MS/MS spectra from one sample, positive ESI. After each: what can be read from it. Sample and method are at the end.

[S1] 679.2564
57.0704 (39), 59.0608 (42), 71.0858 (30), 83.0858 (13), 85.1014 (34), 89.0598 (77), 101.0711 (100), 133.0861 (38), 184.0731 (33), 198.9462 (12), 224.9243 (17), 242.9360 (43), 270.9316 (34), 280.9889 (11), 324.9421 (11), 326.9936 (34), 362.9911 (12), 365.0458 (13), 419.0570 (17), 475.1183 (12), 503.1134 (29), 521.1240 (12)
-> By mass alone: 133.0861 C6H13O3+, 101.0711 C4H9N2O+, 89.0598 C4H9O2+, 85.1014 C6H13+, 83.0858 C6H11+, 71.0858 C5H11+, 59.0608 C2H7N2+, 57.0704 C4H9+. Often a marker: 133.0861 (polyethylene glycol unit), 89.0598 (polyethylene glycol unit); isomers are possible. It comes off at 484 s.

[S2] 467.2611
57.0704 (42, C4H9+), 67.0545 (5, C5H7+), 69.0702 (4, C5H9+), 71.0858 (43, C5H11+), 81.0701 (6, C6H9+), 83.0857 (11, C6H11+), 85.1014 (33, C6H13+), 89.0597 (37, C4H9O2+), 94.0652 (3), 95.0857 (6, C7H11+), 98.9842 (29), 109.1014 (16, C8H13+), 126.0910 (5), 133.0860 (5, C6H13O3+), 138.0915 (17), 154.0862 (3), 187.0366 (40), 251.1267 (10), 327.1938 (16), 365.1953 (5), 411.1983 (5, C19H32NaO8+), 467.2616 (100, C23H40NaO8+ (precursor))
-> Ion formula probably C23H40NaO8+. This spectrum alone may not be enough to confirm it. (p = 0.58). It comes off at 486 s.

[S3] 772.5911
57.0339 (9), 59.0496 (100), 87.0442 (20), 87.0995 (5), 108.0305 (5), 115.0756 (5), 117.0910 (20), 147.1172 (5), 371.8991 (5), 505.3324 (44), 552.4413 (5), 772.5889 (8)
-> By mass alone: 147.1172 C11H15+, 117.0910 C6H13O2+, 87.0442 C4H7O2+, 59.0496 C3H7O+, 57.0339 C3H5O+. It comes off at 549 s.

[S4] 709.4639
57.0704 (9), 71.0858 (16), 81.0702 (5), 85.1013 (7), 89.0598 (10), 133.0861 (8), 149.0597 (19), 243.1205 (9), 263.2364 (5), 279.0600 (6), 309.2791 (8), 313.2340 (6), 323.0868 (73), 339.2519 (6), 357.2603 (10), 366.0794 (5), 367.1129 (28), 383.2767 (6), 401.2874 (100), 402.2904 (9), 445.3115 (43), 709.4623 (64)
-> By mass alone: 133.0861 C6H13O3+, 89.0598 C4H9O2+, 85.1013 C6H13+, 71.0858 C5H11+, 57.0704 C4H9+. It comes off at 494 s.

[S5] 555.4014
57.0704 (75, C4H9+), 69.0702 (3), 71.0859 (88, C5H11+), 83.0858 (5, C6H11+), 85.1013 (100, C6H13+), 87.0441 (4), 89.0598 (44), 98.9841 (15, H4O4P+), 99.1167 (5, C7H15+), 124.9999 (22, C2H6O4P+), 133.0860 (24), 141.1643 (3), 143.0106 (4, C2H8O5P+), 169.0264 (5, C4H10O5P+), 187.0375 (6, C4H12O6P+), 231.0630 (6, C6H16O7P+), 243.0309 (3), 261.0423 (29), 275.0880 (4, C8H20O8P+), 415.2479 (5, C18H40O8P+), 447.3479 (5, C28H47O4+), 555.4064 (14, C28H60O8P+ (precursor))
-> [M+H]+ of C28H59O8P; a weak lead is bis[2-(2-decoxyethoxy)ethyl] hydrogen phosphate, CCCCCCCCCCOCCOCCOP(=O)(O)OCCOCCOCCCCCCCCCC or something close to it. Likely class: Organic phosphoric acids and derivatives. (p = 0.51). It comes off at 507 s.
Ranked candidates for C28H59O8P [M+H]+: bis[2-(2-decoxyethoxy)ethyl] hydrogen phosphate, CCCCCCCCCCOCCOCCOP(=O)(O)OCCOCCOCCCCCCCCCC 26%; CCCCCCCCCCCCCCCCCCCCOCCOCCOCCOCCOP(=O)(O)O 6%; none of these 68%

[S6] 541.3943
57.0339 (16, C3H5O+), 57.0701 (4, C4H9+), 59.0496 (100, C3H7O+), 60.0448 (15), 71.0860 (3), 107.9321 (4), 110.0960 (4), 117.0909 (21, C6H13O2+), 126.0911 (3), 138.0912 (8), 156.1030 (3), 196.0483 (3)
-> Tentatively PPG (9), CC(O)COC(C)COC(C)COC(C)COC(C)COC(C)COC(C)COC(C)COC(C)CO (C27H56O10, [M+H]+). Likely class: Organooxygen compounds. (p = 0.59). It comes off at 560 s.
Ranked candidates for C27H56O10 [M+H]+: PPG (9), CC(O)COC(C)COC(C)COC(C)COC(C)COC(C)COC(C)COC(C)COC(C)CO 59%; none of these 41%

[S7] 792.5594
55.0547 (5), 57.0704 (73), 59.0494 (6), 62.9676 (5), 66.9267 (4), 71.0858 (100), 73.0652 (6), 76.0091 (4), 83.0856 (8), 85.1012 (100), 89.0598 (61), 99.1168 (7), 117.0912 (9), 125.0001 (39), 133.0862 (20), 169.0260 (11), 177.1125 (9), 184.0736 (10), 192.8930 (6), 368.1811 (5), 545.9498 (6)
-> By mass alone: 133.0862 C6H13O3+, 117.0912 C6H13O2+, 99.1168 C7H15+, 89.0598 C4H9O2+, 85.1012 C6H13+, 83.0856 C6H11+, 73.0652 C4H9O+, 71.0858 C5H11+, 59.0494 C3H7O+, 57.0704 C4H9+. Often a marker: 133.0862 (polyethylene glycol unit), 89.0598 (polyethylene glycol unit); isomers are possible. It comes off at 493 s.

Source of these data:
MS platform: Q Exactive
Run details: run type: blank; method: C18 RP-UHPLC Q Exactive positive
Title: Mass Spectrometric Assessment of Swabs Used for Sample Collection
